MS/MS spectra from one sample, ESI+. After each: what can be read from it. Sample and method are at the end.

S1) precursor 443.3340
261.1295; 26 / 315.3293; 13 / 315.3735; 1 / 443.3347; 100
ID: Best ion formula, uncertain: C23H48NaO6+. Retention 7.7 min.
Possible structures for C23H48O6 [M+Na]+ (probability): 2-[2-[2-[2-(2-tridecoxyethoxy)ethoxy]ethoxy]ethoxy]ethanol, CCCCCCCCCCCCCOCCOCCOCCOCCOCCO: 28%; none of these: 72%
Assigned peaks: 261.1295 = C10H22NaO6+; 443.3347 = C23H48NaO6+ (precursor)

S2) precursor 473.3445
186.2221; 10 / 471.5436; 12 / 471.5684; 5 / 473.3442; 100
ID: Best ion formula, uncertain: C24H50NaO7+. A better scan would help confirm this. Retention 7.7 min.

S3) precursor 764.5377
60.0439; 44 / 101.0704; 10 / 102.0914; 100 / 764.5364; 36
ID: Fragments with one fitting formula: 101.0704 C4H9N2O+, 60.0439 C2H6NO+. Retention 8.6 min.

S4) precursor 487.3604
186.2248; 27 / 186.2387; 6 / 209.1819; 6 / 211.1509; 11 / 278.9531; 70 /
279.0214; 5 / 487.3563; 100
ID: Best ion formula, uncertain: C25H52NaO7+. A better scan would help confirm this. Some main peaks are unassigned, so the spectrum may be mixed. Retention 8.3 min.

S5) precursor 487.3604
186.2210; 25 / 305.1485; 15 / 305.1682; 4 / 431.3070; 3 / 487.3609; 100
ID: Best ion formula, uncertain: C25H52NaO7+. A better scan would help confirm this. Retention 7.4 min.

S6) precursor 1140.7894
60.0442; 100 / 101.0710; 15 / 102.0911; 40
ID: Fragments with one fitting formula: 101.0710 C4H9N2O+, 60.0442 C2H6NO+. Retention 7.2 min.

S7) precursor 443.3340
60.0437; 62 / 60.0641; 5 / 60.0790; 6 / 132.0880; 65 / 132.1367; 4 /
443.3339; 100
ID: Best ion formula, uncertain: C23H48NaO6+. A better scan would help confirm this. Some main peaks are unassigned, so the spectrum may be mixed. Retention 8.0 min.

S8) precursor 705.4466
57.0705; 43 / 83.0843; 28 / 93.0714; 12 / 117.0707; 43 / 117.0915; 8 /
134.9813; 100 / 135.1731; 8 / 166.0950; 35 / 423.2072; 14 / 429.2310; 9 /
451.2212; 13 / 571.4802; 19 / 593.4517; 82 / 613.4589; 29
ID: C38H67NaO8P+; most likely C38H67O8P as [M+Na]+. No structure assigned. Retention 8.4 min.
Possible structures for C38H67O8P [M+Na]+ (probability): CCCC=CCC=CCCCCCCCC(=O)OC(COC(=O)CCCCCCC=CCCC=CCCCCC)COP(=O)(O)OC: 44%; none of these: 56%
Assigned peaks: 57.0705 = C4H9+; 83.0843 = C6H11+; 117.0915 = C6H13O2+; 134.9813 = CH5NaO4P+; 423.2072 = C17H37NaO8P+

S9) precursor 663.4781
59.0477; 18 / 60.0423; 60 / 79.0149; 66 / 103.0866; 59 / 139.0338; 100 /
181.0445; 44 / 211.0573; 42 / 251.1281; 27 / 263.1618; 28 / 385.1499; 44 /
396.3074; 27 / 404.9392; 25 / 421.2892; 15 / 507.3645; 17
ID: Fragments with one fitting formula: 103.0866 C4H11N2O+, 59.0477 C3H7O+. Retention 7.6 min.

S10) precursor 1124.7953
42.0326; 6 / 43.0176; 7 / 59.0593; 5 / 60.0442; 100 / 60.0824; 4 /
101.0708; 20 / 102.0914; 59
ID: Fragments with one fitting formula: 102.0914 C5H12NO+, 101.0708 C4H9N2O+, 60.0442 C2H6NO+, 43.0176 C2H3O+, 42.0326 C2H4N+. Retention 7.3 min.

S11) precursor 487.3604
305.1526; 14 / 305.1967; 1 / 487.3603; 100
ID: Best ion formula, uncertain: C25H52NaO7+. A better scan would help confirm this. Retention 7.9 min.

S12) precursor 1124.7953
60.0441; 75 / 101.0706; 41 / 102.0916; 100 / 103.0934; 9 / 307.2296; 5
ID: Fragments with one fitting formula: 102.0916 C5H12NO+, 101.0706 C4H9N2O+, 60.0441 C2H6NO+. Retention 7.3 min.

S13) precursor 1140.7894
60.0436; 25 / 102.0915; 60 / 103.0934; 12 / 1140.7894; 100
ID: Fragments with one fitting formula: 102.0915 C5H12NO+, 60.0436 C2H6NO+. Retention 7.2 min.

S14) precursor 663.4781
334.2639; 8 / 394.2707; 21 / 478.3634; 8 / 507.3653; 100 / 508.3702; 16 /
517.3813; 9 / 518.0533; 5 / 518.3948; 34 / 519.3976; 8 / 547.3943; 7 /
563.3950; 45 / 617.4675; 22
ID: Best ion formula, uncertain: C37H68NaO8+. Retention 7.6 min.
Possible structures for C37H68O8 [M+Na]+ (probability): 6,16,22,32-tetrahydroxyheptatriacontane-8,14,24,30-tetrone, CCCCCC(O)CC(=O)CCCCCC(=O)CC(O)CCCCCC(O)CC(=O)CCCCCC(=O)CC(O)CCCCC: 12%; none of these: 88%
Assigned peaks: 394.2707 = C23H38O5+•; 517.3813 = C30H54NaO5+; 547.3943 = C31H56NaO6+

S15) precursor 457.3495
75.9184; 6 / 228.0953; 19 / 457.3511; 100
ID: C24H50NaO6+; most likely C24H50O6 as [M+Na]+. No structure assigned. A better scan would help confirm this. Retention 7.5 min.
Possible structures for C24H50O6 [M+Na]+ (probability): CCCCCCCCCCCCCCOCCOCCOCCOCCOCCO: 28%; none of these: 72%

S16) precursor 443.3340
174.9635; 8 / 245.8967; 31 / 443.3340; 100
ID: Best ion formula, uncertain: C23H48NaO6+. A better scan would help confirm this. Retention 7.6 min.

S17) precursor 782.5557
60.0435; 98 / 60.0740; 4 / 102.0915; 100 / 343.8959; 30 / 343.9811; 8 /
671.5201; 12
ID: Best ion formula, uncertain: C47H76NO8+. Retention 7.2 min.
Assigned peaks: 60.0435 = C2H6NO+; 102.0915 = C5H12NO+; 671.5201 = C42H71O6+

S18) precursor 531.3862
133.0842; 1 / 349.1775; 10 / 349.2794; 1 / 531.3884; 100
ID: Composition C27H56NaO8+; not identified further. This ion alone may not settle the call. Retention 7.6 min.

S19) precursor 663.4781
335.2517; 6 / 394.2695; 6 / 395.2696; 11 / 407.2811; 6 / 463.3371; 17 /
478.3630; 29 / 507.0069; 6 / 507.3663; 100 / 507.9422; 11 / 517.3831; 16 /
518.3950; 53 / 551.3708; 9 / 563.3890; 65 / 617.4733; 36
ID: Best ion formula, uncertain: C37H68NaO8+. Retention 7.6 min.
Possible structures for C37H68O8 [M+Na]+ (probability): 6,16,22,32-tetrahydroxyheptatriacontane-8,14,24,30-tetrone, CCCCCC(O)CC(=O)CCCCCC(=O)CC(O)CCCCCC(O)CC(=O)CCCCCC(=O)CC(O)CCCCC: 12%; none of these: 88%
Assigned peaks: 517.3831 = C30H54NaO5+; 563.3890 = C31H56NaO7+; 617.4733 = C36H66NaO6+ (CH2O2 lost)

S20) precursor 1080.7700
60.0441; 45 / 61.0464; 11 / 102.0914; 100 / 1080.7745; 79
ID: Fragments with one fitting formula: 102.0914 C5H12NO+, 60.0441 C2H6NO+. Retention 8.3 min.

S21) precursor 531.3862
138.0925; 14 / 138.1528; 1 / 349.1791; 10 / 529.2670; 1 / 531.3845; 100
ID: Composition C27H56NaO8+; not identified further. This ion alone may not settle the call. Retention 7.7 min.

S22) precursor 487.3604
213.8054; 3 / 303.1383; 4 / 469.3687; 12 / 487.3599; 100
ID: Best ion formula, uncertain: C25H52NaO7+. A better scan would help confirm this. Retention 7.5 min.

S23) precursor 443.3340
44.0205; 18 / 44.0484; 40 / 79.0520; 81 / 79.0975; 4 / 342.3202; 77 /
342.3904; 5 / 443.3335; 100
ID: Best ion formula, uncertain: C23H48NaO6+. A better scan would help confirm this. Retention 7.9 min.

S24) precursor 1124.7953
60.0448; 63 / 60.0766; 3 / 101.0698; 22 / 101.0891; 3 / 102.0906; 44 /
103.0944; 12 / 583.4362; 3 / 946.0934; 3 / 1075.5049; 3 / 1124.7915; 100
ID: Fragments with one fitting formula: 101.0698 C4H9N2O+, 60.0448 C2H6NO+. Retention 7.3 min.

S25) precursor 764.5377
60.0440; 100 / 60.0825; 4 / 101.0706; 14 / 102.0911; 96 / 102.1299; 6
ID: Fragments with one fitting formula: 101.0706 C4H9N2O+, 60.0440 C2H6NO+. Retention 8.6 min.

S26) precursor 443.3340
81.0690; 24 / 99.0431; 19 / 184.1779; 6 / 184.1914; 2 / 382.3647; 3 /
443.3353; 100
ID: Best ion formula, uncertain: C23H48NaO6+. A better scan would help confirm this. Retention 8.0 min.
Possible structures for C23H48O6 [M+Na]+ (probability): 2-[2-[2-[2-(2-tridecoxyethoxy)ethoxy]ethoxy]ethoxy]ethanol, CCCCCCCCCCCCCOCCOCCOCCOCCOCCO: 22%; CCCCCCCCCC(CCC)OCCOCCOCCOCCOCCO: 5%; CC(C)CCCCCCCCCCOCCOCCOCCOCCOCCO: 3%; CCCCCCCCC(CCCC)OCCOCCOCCOCCOCCO: 3%; CCCCCCCC(CCCCC)OCCOCCOCCOCCOCCO: 3%; none of these: 64%
Assigned peaks: 81.0690 = C6H9+; 99.0431 = C5H7O2+; 443.3353 = C23H48NaO6+ (precursor)

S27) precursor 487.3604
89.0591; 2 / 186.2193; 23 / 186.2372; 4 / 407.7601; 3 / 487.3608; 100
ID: Best ion formula, uncertain: C25H52NaO7+. A better scan would help confirm this. Retention 7.3 min.

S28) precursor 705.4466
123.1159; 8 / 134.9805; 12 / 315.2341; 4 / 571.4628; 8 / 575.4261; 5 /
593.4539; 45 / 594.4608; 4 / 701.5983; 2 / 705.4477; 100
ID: Composition C38H67NaO8P+; not identified further. Retention 8.4 min.

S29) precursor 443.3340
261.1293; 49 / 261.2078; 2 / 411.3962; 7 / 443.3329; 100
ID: Best ion formula, uncertain: C23H48NaO6+. Retention 8.2 min.
Possible structures for C23H48O6 [M+Na]+ (probability): 2-[2-[2-[2-(2-tridecoxyethoxy)ethoxy]ethoxy]ethoxy]ethanol, CCCCCCCCCCCCCOCCOCCOCCOCCOCCO: 28%; CC(C)CCCCCCCCCCOCCOCCOCCOCCOCCO: 5%; CCCCCCCCCC(CCC)OCCOCCOCCOCCOCCO: 4%; none of these: 63%
Assigned peaks: 261.1293 = C10H22NaO6+; 443.3329 = C23H48NaO6+ (precursor)

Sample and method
Sample origin: Thapsia garganica
Preparation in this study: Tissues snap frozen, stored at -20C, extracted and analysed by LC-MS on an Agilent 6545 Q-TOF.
Dataset: Thapsia Chemical Defense
Accession: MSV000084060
